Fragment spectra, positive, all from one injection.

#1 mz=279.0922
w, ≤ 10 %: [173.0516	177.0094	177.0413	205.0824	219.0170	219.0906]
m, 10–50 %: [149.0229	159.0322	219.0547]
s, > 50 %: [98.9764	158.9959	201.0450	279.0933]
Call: Mass differences fit C6H6 to 201.0450. Ion formula C18H16OP+; adduct and structure open. Some main peaks are unassigned, so the spectrum may be mixed. Retention time: 5.1 min.

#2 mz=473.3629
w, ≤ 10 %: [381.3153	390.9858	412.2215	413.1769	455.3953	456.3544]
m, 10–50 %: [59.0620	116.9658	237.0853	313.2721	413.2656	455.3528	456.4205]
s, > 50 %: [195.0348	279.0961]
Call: Mass differences fit H2O to 455.3528. Ion formula C30H49O4+; adduct and structure open. This scan alone may not settle the call. Retention time: 5.0 min.

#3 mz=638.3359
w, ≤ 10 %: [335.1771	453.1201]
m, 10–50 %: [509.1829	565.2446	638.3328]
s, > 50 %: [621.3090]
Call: Mass differences fit NH3 to 621.3090. Best ion formula, uncertain: C33H54NO7P2+. Retention time: 5.1 min.
Ranked candidates for C33H50O7P2 [M+NH4]+: CC(C)(C)c1ccc(OP2OCC3(CO2)COP(=O)(Oc2ccc(C(C)(C)C)cc2C(C)(C)C)OC3)c(C(C)(C)C)c1, p=39%; something else, p=61%

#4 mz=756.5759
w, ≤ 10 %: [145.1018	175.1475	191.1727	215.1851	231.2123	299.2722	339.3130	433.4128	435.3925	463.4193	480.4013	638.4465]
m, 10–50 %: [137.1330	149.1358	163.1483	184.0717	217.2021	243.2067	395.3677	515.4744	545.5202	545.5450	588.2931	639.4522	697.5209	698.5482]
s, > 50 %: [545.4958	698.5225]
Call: Small ions: 163.1483 C12H19+, 145.1018 C11H13+, 137.1330 C10H17+. Retention time: 5.1 min.

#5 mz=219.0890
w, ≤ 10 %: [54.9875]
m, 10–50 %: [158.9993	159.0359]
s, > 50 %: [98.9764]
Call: Likely metal adduct ion. Retention time: 5.1 min.

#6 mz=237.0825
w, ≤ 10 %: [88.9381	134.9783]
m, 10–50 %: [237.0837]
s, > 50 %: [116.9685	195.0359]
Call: Reads as calcium adduct ion (CaC8H21O3S+). Retention time: 5.1 min.

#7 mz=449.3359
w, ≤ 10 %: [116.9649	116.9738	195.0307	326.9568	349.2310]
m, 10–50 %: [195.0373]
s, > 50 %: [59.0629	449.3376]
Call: Best ion formula, uncertain: C29H46NaO2+. This ion alone may not settle the call. Retention time: 5.1 min.

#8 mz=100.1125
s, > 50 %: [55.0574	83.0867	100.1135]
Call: Mass differences fit NH3 to 83.0867. Ion formula C6H14N+; adduct and structure open. Retention time: 5.1 min.

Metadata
Organism: Homo sapiens
Method: positive mode QTOF
Clinical group: healthy control
Material: fasted plasma
Project: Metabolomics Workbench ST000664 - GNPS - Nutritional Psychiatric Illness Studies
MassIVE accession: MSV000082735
